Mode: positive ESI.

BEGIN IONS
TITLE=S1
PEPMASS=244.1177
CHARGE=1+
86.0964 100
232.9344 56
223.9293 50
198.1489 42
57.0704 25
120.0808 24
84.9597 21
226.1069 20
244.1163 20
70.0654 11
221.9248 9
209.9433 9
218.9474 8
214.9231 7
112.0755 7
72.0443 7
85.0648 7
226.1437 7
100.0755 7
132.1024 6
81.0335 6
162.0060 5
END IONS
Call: Precursor loses H2O to 226.1069. By mass alone: 132.1024 C6H14NO2+, 120.0808 C8H10N+, 86.0964 C5H12N+, 85.0648 C5H9O+, 81.0335 C5H5O+, 72.0443 C3H6NO+, 70.0654 C4H8N+, 57.0704 C4H9+. Often a marker: 120.0808 (phenylalanine immonium), 86.0964 (leucine or isoleucine immonium); isomers are possible. No formula scored well. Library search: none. Observed at 346 s.

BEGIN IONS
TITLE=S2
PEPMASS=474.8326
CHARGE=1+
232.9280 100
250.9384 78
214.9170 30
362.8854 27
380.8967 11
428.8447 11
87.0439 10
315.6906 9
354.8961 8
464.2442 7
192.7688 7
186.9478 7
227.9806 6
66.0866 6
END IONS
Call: Likely inorganic or metal-containing ion. Estimated probability 0.80. Observed at 146 s.

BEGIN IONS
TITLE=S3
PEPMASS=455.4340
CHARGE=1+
455.4361 100 precursor
384.3636 14 C27H46N+ loss of C4H9N
438.4098 8 C31H52N+ loss of NH3
72.0810 6 C4H10N+
199.1682 5
416.4298 4
267.8265 4
108.0798 4 C7H10N+
92.8600 3
87.9983 3
79.9317 3
62.0575 3
END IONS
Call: Best ion formula, uncertain: C31H55N2+. This scan alone may not settle the call. Estimated probability 0.53. Observed at 370 s.

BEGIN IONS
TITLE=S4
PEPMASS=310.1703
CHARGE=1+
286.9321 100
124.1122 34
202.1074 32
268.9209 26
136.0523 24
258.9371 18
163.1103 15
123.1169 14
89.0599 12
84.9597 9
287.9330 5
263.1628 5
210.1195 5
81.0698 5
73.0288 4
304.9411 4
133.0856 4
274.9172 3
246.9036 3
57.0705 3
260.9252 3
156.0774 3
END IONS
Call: By mass alone: 89.0599 C4H9O2+. No formula scored well. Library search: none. Observed at 318 s.

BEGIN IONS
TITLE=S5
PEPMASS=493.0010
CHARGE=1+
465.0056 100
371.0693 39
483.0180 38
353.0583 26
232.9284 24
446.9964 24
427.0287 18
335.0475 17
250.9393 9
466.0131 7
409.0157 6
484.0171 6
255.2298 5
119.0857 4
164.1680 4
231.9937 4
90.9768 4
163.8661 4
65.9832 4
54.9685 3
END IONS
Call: Precursor loses CO to 465.0056, CH2O2 to 446.9964. No formula scored well. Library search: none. Observed at 131 s.

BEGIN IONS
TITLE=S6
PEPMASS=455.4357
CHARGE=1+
455.4357 100 precursor
384.3622 19 C27H46N+ loss of C4H9N
438.4093 14 C31H52N+ loss of NH3
72.0810 9 C4H10N+
108.0807 4 C7H10N+
385.3663 3
332.2990 2
322.8654 2
194.9237 2
241.1169 2
361.3174 2
END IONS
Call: Likely formula C31H54N2 ([M+H]+, ion C31H55N2+). Likely class: Steroids and steroid derivatives. Estimated probability 0.77. Observed at 431 s.
Possible structures for C31H54N2 [M+H]+ (probability): 16% CC(C)CCCC(C)C1CCC2C3CCC4=CC(=NCCCCN)CCC4(C)C3CCC12C (in silico) | 84% other

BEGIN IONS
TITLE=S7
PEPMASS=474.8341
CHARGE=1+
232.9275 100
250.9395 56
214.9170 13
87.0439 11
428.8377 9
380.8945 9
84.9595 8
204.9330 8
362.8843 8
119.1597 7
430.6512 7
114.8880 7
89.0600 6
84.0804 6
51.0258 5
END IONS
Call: Likely inorganic or metal-containing ion. Estimated probability 0.80. Observed at 272 s.

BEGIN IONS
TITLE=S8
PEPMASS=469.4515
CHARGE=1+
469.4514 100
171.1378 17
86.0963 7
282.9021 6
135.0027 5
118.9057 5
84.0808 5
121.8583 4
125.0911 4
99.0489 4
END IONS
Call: By mass alone: 86.0963 C5H12N+, 84.0808 C5H10N+. Often a marker: 86.0963 (leucine or isoleucine immonium), 84.0808 (lysine or pipecolate immonium); isomers are possible. No formula scored well. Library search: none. Observed at 324 s.

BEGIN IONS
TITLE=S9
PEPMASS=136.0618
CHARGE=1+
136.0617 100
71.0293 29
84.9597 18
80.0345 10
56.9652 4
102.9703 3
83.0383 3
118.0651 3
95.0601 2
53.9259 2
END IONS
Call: By mass alone: 95.0601 C5H7N2+. No formula scored well. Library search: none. Observed at 419 s.

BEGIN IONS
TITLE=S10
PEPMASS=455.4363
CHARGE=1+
455.4361 100 precursor
384.3653 25
438.4085 24 C31H52N+ loss of NH3
72.0811 10 C4H10N+
322.8662 5
108.0808 4 C7H10N+
385.3702 3
END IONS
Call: Likely formula C31H54N2 ([M+H]+, ion C31H55N2+). Likely class: Steroids and steroid derivatives. Estimated probability 0.79. Observed at 463 s.
Possible structures for C31H54N2 [M+H]+ (probability): 16% CC(C)CCCC(C)C1CCC2C3CCC4=CC(=NCCCCN)CCC4(C)C3CCC12C (in silico) | 84% other

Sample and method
Mass spectrometer: Q Exactive
Study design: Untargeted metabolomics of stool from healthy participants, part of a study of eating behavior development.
Run type: blank
Method: C18 RP-UHPLC, Q Exactive, positive mode
Study: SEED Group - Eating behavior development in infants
Keywords: Metabolomics
Accession: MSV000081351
